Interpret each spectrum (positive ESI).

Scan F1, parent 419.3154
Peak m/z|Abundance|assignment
57.072|0.04|
71.087|0.08|
85.102|0.09|C6H13+
88.113|0.11|
89.117|0.06|
100.112|0.03|
127.148|0.12|C9H19+
149.023|0.70|C8H5O3+
167.032|0.06|
239.134|0.05|
257.002|0.04|
275.159|0.10|
287.020|0.03|
293.175|0.14|C17H25O4+
314.965|0.12|
336.163|0.05|
336.195|0.06|
340.942|0.05|
358.959|0.17|
384.321|0.03|
402.349|0.04|
419.315|1.00|C26H43O4+ precursor
Identity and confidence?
C26H43O4+; most likely C26H42O4 as [M+H]+. No structure assigned. Class: Benzene and substituted derivatives. Elutes at 14.3 min.
Chance of each structure for C26H42O4 [M+H]+: 0.11 Diisononyl phthalate, CC(C)CCCCCCOC(=O)c1ccccc1C(=O)OCCCCCCC(C)C; 0.07 CCCCC(C)CCCOC(=O)c1ccccc1C(=O)OCCCCCCC(C)C; 0.07 bis(4,5-dimethylheptyl) benzene-1,2-dicarboxylate, CCC(C)C(C)CCCOC(=O)c1ccccc1C(=O)OCCCC(C)C(C)CC; 0.05 bis(3,4,4-trimethylhexyl) benzene-1,2-dicarboxylate, CCC(C)(C)C(C)CCOC(=O)c1ccccc1C(=O)OCCC(C)C(C)(C)CC; 0.03 CCCCC(C)CCCOC(=O)c1ccccc1C(=O)OCCC(CC)CCCC; 0.67 not listed

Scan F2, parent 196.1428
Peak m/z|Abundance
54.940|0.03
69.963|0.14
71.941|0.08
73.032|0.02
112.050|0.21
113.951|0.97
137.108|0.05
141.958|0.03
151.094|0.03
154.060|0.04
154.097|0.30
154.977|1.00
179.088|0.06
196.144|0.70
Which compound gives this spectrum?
Losses from the precursor: C3H6 to 154.097. Low-mass fragments fit 154.097 C7H12N3O+. No confident formula. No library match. Elutes at 14.5 min.

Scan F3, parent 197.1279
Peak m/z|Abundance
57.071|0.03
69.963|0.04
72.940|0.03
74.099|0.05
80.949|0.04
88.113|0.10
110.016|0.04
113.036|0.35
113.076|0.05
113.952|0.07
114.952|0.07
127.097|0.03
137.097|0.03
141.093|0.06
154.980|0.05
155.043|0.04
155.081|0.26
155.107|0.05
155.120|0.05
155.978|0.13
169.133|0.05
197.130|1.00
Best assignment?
Losses from the precursor: CO to 169.133, C3H6 to 155.081. Low-mass fragments fit 155.107 C9H15O2+, 137.097 C9H13O+, 127.097 C5H11N4+, 57.071 C4H9+. No confident formula. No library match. Elutes at 15.2 min.

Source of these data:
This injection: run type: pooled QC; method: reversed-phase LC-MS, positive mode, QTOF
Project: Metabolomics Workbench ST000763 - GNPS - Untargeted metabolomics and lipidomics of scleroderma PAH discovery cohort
